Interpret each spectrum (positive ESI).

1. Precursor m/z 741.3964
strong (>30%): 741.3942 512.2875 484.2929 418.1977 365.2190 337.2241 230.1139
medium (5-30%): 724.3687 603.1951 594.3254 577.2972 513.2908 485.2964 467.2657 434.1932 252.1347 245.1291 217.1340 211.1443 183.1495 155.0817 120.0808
Tentatively CCC(C)C(NC(=O)C1CCCN1C(=O)CNC(=O)C1CCCN1C(=O)C(N)Cc1ccccc1)C(=O)N1CCCC1C(=O)NC(CC(N)=O)C(=O)O or a related isomer (C36H52N8O9, [M+H]+). RT 3.0 min.
Ranked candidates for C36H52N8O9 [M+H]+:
CCC(C)C(NC(=O)C1CCCN1C(=O)CNC(=O)C1CCCN1C(=O)C(N)Cc1ccccc1)C(=O)N1CCCC1C(=O)NC(CC(N)=O)C(=O)O: 0.55
CC(C)CC(NC(=O)C1CCCN1C(=O)CNC(=O)C1CCCN1C(=O)C(N)Cc1ccccc1)C(=O)N1CCCC1C(=O)NC(CC(N)=O)C(=O)O (in silico): 0.03
none of these: 0.42
Peak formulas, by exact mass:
120.0808 C8H10N+
155.0817 C7H11N2O2+
183.1495 C10H19N2O+
211.1443 C11H19N2O2+
217.1340 C13H17N2O+
245.1291 C14H17N2O2+
252.1347 C12H18N3O3+
337.2241 C17H29N4O3+
577.2972 C27H41N6O8+
724.3687 C36H50N7O9+ (loss of NH3)
741.3942 C36H53N8O9+ precursor

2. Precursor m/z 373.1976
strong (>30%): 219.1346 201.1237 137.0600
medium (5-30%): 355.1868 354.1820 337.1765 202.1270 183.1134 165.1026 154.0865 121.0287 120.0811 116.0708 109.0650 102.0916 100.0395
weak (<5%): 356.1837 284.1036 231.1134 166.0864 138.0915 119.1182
Best ion formula, uncertain: C17H29N2O7+. Another ion of the same compound would help confirm this. RT 3.0 min.
Peak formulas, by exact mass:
100.0395 C4H6NO2+
102.0916 C5H12NO+
109.0650 C7H9O+
116.0708 C5H10NO2+
120.0811 C8H10N+
121.0287 C7H5O2+
137.0600 C8H9O2+
138.0915 C8H12NO+
154.0865 C8H12NO2+
165.1026 C9H13N2O+
183.1134 C9H15N2O2+
201.1237 C9H17N2O3+
219.1346 C9H19N2O4+
337.1765 C17H25N2O5+ (loss of 2 H2O)
355.1868 C17H27N2O6+ (loss of H2O)

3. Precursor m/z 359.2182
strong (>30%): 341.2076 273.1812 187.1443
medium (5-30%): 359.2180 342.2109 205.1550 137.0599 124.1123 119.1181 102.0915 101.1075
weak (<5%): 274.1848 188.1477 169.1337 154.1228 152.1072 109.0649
Best ion formula, uncertain: C17H31N2O6+. A better scan would help confirm this. RT 2.8 min.
Peak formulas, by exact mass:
101.1075 C5H13N2+
102.0915 C5H12NO+
119.1181 C5H15N2O+
124.1123 C8H14N+
137.0599 C8H9O2+
154.1228 C9H16NO+
187.1443 C9H19N2O2+
205.1550 C9H21N2O3+
273.1812 C13H25N2O4+ (loss of C4H6O2)
341.2076 C17H29N2O5+ (loss of H2O)
359.2180 C17H31N2O6+ precursor

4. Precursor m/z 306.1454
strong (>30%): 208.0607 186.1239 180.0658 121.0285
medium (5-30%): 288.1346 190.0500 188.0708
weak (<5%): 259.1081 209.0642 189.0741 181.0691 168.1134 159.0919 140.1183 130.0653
Likely formula C15H19N3O4 ([M+H]+, ion C15H20N3O4+). RT 3.0 min.
Peak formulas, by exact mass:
121.0285 C7H5O2+
159.0919 C10H11N2+
180.0658 C9H10NO3+
186.1239 C8H16N3O2+
188.0708 C11H10NO2+
190.0500 C10H8NO3+
208.0607 C10H10NO4+ (loss of C5H10N2)
259.1081 C14H15N2O3+ (loss of CH5NO)
288.1346 C15H18N3O3+ (loss of H2O)

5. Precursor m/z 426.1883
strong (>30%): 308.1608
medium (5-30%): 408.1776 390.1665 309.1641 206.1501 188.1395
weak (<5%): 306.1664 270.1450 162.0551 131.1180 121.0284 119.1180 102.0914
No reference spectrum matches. Ranked ion formulas (unconfirmed): C19H28N3O8+ (95% of fragment height). Mass differences fit H2O to 408.1776. RT 2.8 min.

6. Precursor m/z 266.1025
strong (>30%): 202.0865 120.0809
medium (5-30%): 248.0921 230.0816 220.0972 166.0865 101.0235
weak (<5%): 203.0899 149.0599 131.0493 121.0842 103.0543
Likely N-succinyl-phenylalanine, O=C(O)CCC(=O)NC(Cc1ccccc1)C(=O)O (C13H15NO5, [M+H]+). RT 2.8 min.
Ranked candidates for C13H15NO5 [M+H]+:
N-succinyl-phenylalanine, O=C(O)CCC(=O)NC(Cc1ccccc1)C(=O)O: 0.74
none of these: 0.26
Peak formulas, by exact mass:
101.0235 C4H5O3+ (*C(=O)CCC(=O)O)
120.0809 C8H10N+ phenylalanine immonium
131.0493 C9H7O+
166.0865 C9H12NO2+ (*NC(Cc1ccccc1)C(=O)O)
202.0865 C12H12NO2+ (loss of CH2O2 + H2O)
220.0972 C12H14NO3+ (loss of CH2O2)
230.0816 C13H12NO3+ (loss of 2 H2O)
248.0921 C13H14NO4+ (loss of H2O)

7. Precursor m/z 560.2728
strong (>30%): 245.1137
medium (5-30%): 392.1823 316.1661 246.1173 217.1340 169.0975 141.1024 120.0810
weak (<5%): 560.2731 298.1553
[M+H]+ of C27H37N5O8; probably CC(N)C(=O)N1CCCC1C(=O)NC(Cc1ccccc1)C(=O)N1CCCC1C(=O)NC(CCC(=O)O)C(=O)O or a near isomer. Class: Polypeptides. RT 2.5 min.
Ranked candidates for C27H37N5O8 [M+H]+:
CC(N)C(=O)N1CCCC1C(=O)NC(Cc1ccccc1)C(=O)N1CCCC1C(=O)NC(CCC(=O)O)C(=O)O: 0.78
none of these: 0.22
Peak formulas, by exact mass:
120.0810 C8H10N+
141.1024 C7H13N2O+
169.0975 C8H13N2O2+
217.1340 C13H17N2O+
245.1137 C10H17N2O5+
316.1661 C17H22N3O3+
392.1823 C19H26N3O6+
560.2731 C27H38N5O8+ precursor

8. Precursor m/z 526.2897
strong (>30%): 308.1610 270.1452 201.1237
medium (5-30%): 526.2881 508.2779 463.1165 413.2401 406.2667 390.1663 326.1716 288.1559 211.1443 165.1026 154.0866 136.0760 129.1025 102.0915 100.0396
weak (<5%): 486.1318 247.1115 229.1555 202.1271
Best ion formula, uncertain: C24H40N5O8+. RT 2.4 min.
Peak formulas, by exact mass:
100.0396 C4H6NO2+
102.0915 C5H12NO+
129.1025 C6H13N2O+
136.0760 C8H10NO+
154.0866 C8H12NO2+
165.1026 C9H13N2O+
201.1237 C9H17N2O3+
211.1443 C11H19N2O2+
229.1555 C11H21N2O3+
247.1115 C18H15O+
270.1452 C12H20N3O4+
288.1559 C12H22N3O5+
308.1610 C15H22N3O4+
326.1716 C15H24N3O5+
406.2667 C17H36N5O6+
413.2401 C19H33N4O6+
508.2779 C24H38N5O7+ (loss of H2O)
526.2881 C24H40N5O8+ precursor

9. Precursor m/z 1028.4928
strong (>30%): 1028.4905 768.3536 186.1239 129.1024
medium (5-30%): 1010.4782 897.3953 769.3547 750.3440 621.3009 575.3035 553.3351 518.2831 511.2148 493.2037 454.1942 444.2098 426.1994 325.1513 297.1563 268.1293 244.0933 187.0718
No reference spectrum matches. No formula scored well. By mass alone: 129.1024 C6H13N2O+. RT 2.7 min.

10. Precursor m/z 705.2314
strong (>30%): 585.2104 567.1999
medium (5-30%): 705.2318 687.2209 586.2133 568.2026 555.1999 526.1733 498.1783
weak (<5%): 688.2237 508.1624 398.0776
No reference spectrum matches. Ranked ion formulas (unconfirmed): C27H42N2NaO18+ (97% of fragment height). Mass differences fit H2O to 687.2209. RT 2.9 min.

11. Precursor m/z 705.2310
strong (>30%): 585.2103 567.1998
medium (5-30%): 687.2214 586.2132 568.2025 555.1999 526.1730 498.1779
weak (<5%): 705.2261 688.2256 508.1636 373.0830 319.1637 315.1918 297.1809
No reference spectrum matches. Ranked ion formulas (unconfirmed): C36H37N2O13+ (100% of fragment height). Mass differences fit H2O to 687.2214. RT 2.8 min.

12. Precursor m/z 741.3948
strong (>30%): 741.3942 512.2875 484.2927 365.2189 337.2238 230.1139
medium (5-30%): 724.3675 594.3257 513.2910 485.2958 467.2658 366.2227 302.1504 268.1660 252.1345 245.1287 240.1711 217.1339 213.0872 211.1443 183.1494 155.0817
Likely formula C36H52N8O9 ([M+H]+, ion C36H53N8O9+). RT 2.9 min.
Ranked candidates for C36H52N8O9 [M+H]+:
CCC(C)C(NC(=O)C1CCCN1C(=O)CNC(=O)C1CCCN1C(=O)C(N)Cc1ccccc1)C(=O)N1CCCC1C(=O)NC(CC(N)=O)C(=O)O: 0.47
none of these: 0.53
Peak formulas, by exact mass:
155.0817 C7H11N2O2+
183.1494 C10H19N2O+
211.1443 C11H19N2O2+
217.1339 C13H17N2O+
240.1711 C12H22N3O2+
245.1287 C14H17N2O2+
252.1345 C12H18N3O3+
268.1660 C13H22N3O3+
302.1504 C16H20N3O3+
724.3675 C36H50N7O9+ (loss of NH3)
741.3942 C36H53N8O9+ precursor

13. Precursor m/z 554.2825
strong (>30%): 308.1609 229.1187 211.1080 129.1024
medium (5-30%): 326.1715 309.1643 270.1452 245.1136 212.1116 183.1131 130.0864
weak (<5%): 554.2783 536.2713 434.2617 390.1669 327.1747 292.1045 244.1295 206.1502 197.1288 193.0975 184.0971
Best ion formula, uncertain: C25H40N5O9+. RT 2.3 min.
Peak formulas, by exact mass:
129.1024 C6H13N2O+
130.0864 C6H12NO2+
183.1131 C9H15N2O2+
184.0971 C9H14NO3+
211.1080 C10H15N2O3+
229.1187 C10H17N2O4+
244.1295 C10H18N3O4+
245.1136 C10H17N2O5+
270.1452 C12H20N3O4+
308.1609 C15H22N3O4+
326.1715 C15H24N3O5+
536.2713 C25H38N5O8+ (loss of H2O)
554.2783 C25H40N5O9+ precursor

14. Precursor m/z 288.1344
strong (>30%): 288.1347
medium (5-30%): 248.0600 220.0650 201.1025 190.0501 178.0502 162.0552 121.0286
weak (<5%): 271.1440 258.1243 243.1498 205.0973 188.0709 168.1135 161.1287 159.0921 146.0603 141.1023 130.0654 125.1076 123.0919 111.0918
Best ion formula, uncertain: C15H18N3O3+. RT 3.0 min.
Peak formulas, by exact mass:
111.0918 C6H11N2+
121.0286 C7H5O2+
123.0919 C7H11N2+
125.1076 C7H13N2+
130.0654 C9H8N+
141.1023 C7H13N2O+
146.0603 C9H8NO+
159.0921 C10H11N2+
162.0552 C9H8NO2+
168.1135 C8H14N3O+
178.0502 C9H8NO3+
188.0709 C11H10NO2+
190.0501 C10H8NO3+ (loss of C5H10N2)
201.1025 C12H13N2O+ (loss of C3H5NO2)
205.0973 C11H13N2O2+ (loss of C4H5NO)
258.1243 C14H16N3O2+ (loss of CH2O)
288.1347 C15H18N3O3+ precursor

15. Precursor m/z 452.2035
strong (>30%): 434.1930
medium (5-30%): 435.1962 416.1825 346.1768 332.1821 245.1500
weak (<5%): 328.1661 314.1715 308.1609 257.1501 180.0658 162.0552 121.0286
Best ion formula, uncertain: C21H30N3O8+. RT 3.0 min.
Peak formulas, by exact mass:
245.1500 C11H21N2O4+
308.1609 C15H22N3O4+
314.1715 C14H24N3O5+
332.1821 C14H26N3O6+
346.1768 C18H24N3O4+
416.1825 C21H26N3O6+ (loss of 2 H2O)
434.1930 C21H28N3O7+ (loss of H2O)

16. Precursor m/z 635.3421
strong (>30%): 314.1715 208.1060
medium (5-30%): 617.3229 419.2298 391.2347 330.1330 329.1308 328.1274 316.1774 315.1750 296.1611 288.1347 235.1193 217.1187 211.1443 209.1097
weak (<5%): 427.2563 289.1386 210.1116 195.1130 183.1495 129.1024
Best ion formula, uncertain: C30H47N6O9+. A better scan would help confirm this. RT 2.6 min.
Peak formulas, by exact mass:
183.1495 C10H19N2O+
195.1130 C10H15N2O2+
211.1443 C11H19N2O2+
235.1193 C11H15N4O2+
288.1347 C15H18N3O3+
296.1611 C14H22N3O4+
314.1715 C14H24N3O5+
427.2563 C20H35N4O6+

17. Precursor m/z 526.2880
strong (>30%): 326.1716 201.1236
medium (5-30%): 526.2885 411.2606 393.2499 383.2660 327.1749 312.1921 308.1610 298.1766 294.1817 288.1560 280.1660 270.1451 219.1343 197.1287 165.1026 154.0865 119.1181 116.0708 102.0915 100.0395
Best ion formula, uncertain: C24H40N5O8+. RT 2.7 min.
Peak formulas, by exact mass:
100.0395 C4H6NO2+
102.0915 C5H12NO+
116.0708 C5H10NO2+
119.1181 C5H15N2O+
154.0865 C8H12NO2+
165.1026 C9H13N2O+
197.1287 C10H17N2O2+
201.1236 C9H17N2O3+
219.1343 C9H19N2O4+
270.1451 C12H20N3O4+
280.1660 C14H22N3O3+
288.1560 C12H22N3O5+
294.1817 C15H24N3O3+
298.1766 C14H24N3O4+
308.1610 C15H22N3O4+
312.1921 C15H26N3O4+
326.1716 C15H24N3O5+
411.2606 C20H35N4O5+
526.2885 C24H40N5O8+ precursor

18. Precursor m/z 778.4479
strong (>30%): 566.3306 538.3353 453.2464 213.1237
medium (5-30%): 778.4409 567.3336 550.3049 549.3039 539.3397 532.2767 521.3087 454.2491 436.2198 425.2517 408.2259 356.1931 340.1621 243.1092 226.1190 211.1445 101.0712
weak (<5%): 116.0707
Tentatively CCC(C)C(NC(=O)C(CC(N)=O)NC(=O)C(CCC(N)=O)NC(=O)C1CCCN1C(=O)C(N)CC(C)C)C(=O)N1CCCC1C(=O)N1CCCC1C(=O)O or a related isomer (C36H59N9O10, [M+H]+). Class: Polypeptides. RT 2.3 min.
Ranked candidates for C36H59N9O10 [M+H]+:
CCC(C)C(NC(=O)C(CC(N)=O)NC(=O)C(CCC(N)=O)NC(=O)C1CCCN1C(=O)C(N)CC(C)C)C(=O)N1CCCC1C(=O)N1CCCC1C(=O)O: 0.26
none of these: 0.74
Peak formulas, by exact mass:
101.0712 C4H9N2O+
116.0707 C5H10NO2+
211.1445 C11H19N2O2+
213.1237 C10H17N2O3+
226.1190 C10H16N3O3+
532.2767 C26H38N5O7+
778.4409 C36H60N9O10+ precursor

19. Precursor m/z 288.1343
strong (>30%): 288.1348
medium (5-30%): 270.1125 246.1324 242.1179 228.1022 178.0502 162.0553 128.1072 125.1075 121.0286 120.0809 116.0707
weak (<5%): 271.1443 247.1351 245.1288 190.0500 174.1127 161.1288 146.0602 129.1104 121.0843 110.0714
Best ion formula, uncertain: C15H18N3O3+. A better scan would help confirm this. RT 2.8 min.
Peak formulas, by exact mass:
110.0714 C5H8N3+
116.0707 C5H10NO2+
120.0809 C8H10N+
121.0286 C7H5O2+
125.1075 C7H13N2+
128.1072 C7H14NO+
146.0602 C9H8NO+
162.0553 C9H8NO2+
178.0502 C9H8NO3+
190.0500 C10H8NO3+ (loss of C5H10N2)
228.1022 C14H14NO2+ (loss of CH4N2O)
245.1288 C14H17N2O2+ (loss of HNCO)
288.1348 C15H18N3O3+ precursor

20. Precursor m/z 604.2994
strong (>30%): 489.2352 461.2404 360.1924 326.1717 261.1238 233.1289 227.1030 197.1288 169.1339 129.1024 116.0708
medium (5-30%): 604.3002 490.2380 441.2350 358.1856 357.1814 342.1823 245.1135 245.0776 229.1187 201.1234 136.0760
[M+H]+ of C29H41N5O9; probably beta-casochemotide-1, CC(C)C(NC(=O)C1CCCN1C(=O)C(N)Cc1ccc(O)cc1)C(=O)NC(CCC(=O)O)C(=O)N1CCCC1C(=O)O or a near isomer. Class: Polypeptides. RT 2.4 min.
Ranked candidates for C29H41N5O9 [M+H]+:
beta-casochemotide-1, CC(C)C(NC(=O)C1CCCN1C(=O)C(N)Cc1ccc(O)cc1)C(=O)NC(CCC(=O)O)C(=O)N1CCCC1C(=O)O: 0.71
none of these: 0.29
Peak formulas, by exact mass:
116.0708 C5H10NO2+
129.1024 C6H13N2O+
136.0760 C8H10NO+
169.1339 C9H17N2O+
197.1288 C10H17N2O2+
201.1234 C9H17N2O3+
227.1030 C10H15N2O4+
229.1187 C10H17N2O4+
233.1289 C13H17N2O2+
245.0776 C9H13N2O6+
245.1135 C10H17N2O5+
261.1238 C14H17N2O3+
326.1717 C15H24N3O5+
342.1823 C19H24N3O3+
357.1814 C20H25N2O4+
360.1924 C19H26N3O4+
441.2350 C20H33N4O7+
461.2404 C23H33N4O6+
489.2352 C24H33N4O7+
604.3002 C29H42N5O9+ precursor

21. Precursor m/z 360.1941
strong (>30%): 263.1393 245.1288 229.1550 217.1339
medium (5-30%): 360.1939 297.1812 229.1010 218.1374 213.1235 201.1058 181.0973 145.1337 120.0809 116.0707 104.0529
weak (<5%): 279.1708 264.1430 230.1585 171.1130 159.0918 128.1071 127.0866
[M+H]+ of C19H25N3O4; probably Pro-Phe-Pro, O=C(NC(Cc1ccccc1)C(=O)N1CCCC1C(=O)O)C1CCCN1 or a near isomer. Class: Polypeptides. RT 2.3 min.
Ranked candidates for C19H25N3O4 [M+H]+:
Pro-Phe-Pro, O=C(NC(Cc1ccccc1)C(=O)N1CCCC1C(=O)O)C1CCCN1: 0.72
Phe-Pro-Pro, NC(Cc1ccccc1)C(=O)N1CCCC1C(=O)N1CCCC1C(=O)O: 0.08
none of these: 0.20
Peak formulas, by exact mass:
116.0707 C5H10NO2+
120.0809 C8H10N+
145.1337 C7H17N2O+
181.0973 C9H13N2O2+
213.1235 C10H17N2O3+
217.1339 C13H17N2O+
229.1010 C18H13+
229.1550 C11H21N2O3+
245.1288 C14H17N2O2+
263.1393 C14H19N2O3+ (loss of C5H7NO)
360.1939 C19H26N3O4+ precursor

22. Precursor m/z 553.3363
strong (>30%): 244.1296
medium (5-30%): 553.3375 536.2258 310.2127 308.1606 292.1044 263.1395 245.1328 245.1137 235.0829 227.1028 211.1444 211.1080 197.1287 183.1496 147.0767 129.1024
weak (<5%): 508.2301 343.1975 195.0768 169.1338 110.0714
Tentatively CC(C)CC(N)C(=O)N1CCCC1C(=O)NC(C(=O)N1CCCC1C(=O)NC(CCC(N)=O)C(=O)O)C(C)C or a related isomer (C26H44N6O7, [M+H]+). RT 2.3 min.
Peak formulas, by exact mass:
129.1024 C6H13N2O+
147.0767 C5H11N2O3+
169.1338 C9H17N2O+
183.1496 C10H19N2O+
197.1287 C10H17N2O2+
211.1080 C10H15N2O3+
211.1444 C11H19N2O2+
235.0829 C10H11N4O3+
244.1296 C10H18N3O4+
263.1395 C14H19N2O3+
292.1044 C12H14N5O4+
308.1606 C15H22N3O4+
310.2127 C16H28N3O3+
343.1975 C15H27N4O5+
553.3375 C26H45N6O7+ precursor

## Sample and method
Species: Streptomyces sp.
Instrument: Q Exactive
Study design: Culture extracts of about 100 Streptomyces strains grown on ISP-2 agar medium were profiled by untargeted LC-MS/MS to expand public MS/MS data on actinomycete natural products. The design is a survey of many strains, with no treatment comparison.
This injection: material: culture extract; extract: methanol; medium: ISP-2 agar; method: C18 reversed phase, positive mode DDA, Q Exactive; time: 14 days
Data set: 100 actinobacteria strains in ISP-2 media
